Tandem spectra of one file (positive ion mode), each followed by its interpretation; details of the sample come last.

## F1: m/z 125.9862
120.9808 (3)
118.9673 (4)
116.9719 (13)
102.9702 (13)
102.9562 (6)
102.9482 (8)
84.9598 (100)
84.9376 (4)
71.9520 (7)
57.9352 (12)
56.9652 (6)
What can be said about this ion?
Likely inorganic or metal-containing ion. RT 7.3 min.

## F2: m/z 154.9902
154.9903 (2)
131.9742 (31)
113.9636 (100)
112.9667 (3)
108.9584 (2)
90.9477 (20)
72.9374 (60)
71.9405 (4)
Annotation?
Likely inorganic or metal-containing ion. RT 7.4 min.

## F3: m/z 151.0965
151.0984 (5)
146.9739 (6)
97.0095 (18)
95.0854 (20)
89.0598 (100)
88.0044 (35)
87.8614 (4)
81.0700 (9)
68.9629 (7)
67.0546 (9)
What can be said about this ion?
[M+H]+ of C6H14O4, probably Triethylene glycol, OCCOCCOCCO. Likely class: Organooxygen compounds. RT 7.4 min.
Ranked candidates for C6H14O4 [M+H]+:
- Triethylene glycol, OCCOCCOCCO 82%
- none of these 18%
Fragment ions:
- 67.0546: C5H7+ (CH8O4 lost)
- 89.0598: C4H9O2+ (piece *CCOCCO)

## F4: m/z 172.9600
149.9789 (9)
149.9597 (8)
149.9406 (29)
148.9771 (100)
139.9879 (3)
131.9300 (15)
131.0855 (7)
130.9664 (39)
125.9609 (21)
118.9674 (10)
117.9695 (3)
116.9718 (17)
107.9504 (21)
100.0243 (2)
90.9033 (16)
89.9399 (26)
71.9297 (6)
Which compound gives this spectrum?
Likely inorganic or metal-containing ion. RT 7.5 min.

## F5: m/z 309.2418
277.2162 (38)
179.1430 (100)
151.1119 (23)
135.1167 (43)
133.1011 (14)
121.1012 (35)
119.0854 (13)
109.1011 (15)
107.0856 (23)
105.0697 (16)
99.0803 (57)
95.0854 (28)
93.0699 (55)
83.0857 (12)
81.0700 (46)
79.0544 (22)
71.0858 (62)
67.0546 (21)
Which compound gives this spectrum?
Tentatively the lipid FA 18:3;O methyl ester (C19H32O3, [M+H]+). RT 7.5 min.
Fragment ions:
- 67.0546: C5H7+
- 71.0858: C5H11+
- 79.0544: C6H7+
- 81.0700: C6H9+
- 83.0857: C6H11+
- 93.0699: C7H9+
- 95.0854: C7H11+
- 99.0803: C6H11O+
- 105.0697: C8H9+
- 107.0856: C8H11+
- 109.1011: C8H13+
- 119.0854: C9H11+
- 121.1012: C9H13+
- 133.1011: C10H13+
- 135.1167: C10H15+
- 151.1119: C10H15O+
- 179.1430: C12H19O+
- 277.2162: C18H29O2+ (CH4O lost)

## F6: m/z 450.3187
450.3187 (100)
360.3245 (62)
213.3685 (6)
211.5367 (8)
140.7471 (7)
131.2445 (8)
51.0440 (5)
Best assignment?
Likely the lipid CAR 17:1;O (C24H45NO5, [M+Na]+). This ion alone may not settle the call. RT 7.5 min.
Fragment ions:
- 360.3245: C22H43NNaO+ (C2H2O4 lost)
- 450.3187: precursor

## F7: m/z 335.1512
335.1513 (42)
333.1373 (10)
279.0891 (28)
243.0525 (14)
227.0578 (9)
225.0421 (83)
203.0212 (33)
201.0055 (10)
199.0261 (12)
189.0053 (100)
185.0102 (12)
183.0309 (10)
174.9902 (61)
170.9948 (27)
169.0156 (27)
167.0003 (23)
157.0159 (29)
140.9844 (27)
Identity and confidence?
Probably not a sample metabolite as such: nickel adduct ion, NiC16H27N3O+. A better scan would help confirm this. RT 7.5 min.

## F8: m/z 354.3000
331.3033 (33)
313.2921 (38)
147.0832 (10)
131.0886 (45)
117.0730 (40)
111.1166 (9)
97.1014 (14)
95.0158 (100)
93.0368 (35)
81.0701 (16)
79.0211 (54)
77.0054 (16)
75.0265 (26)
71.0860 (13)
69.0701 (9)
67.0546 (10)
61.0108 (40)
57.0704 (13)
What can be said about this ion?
Tentative composition C21H40NO3+. Much of the strong signal is not assigned to this ion. RT 7.5 min.

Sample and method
Sample origin: Mus musculus
Instrument: Q Exactive
Sex: female
Material: vagina
Extract: methanol-water (1:1)
Method: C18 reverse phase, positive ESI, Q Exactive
Data set: ABX 3D Mouse Plates 17-21
Repository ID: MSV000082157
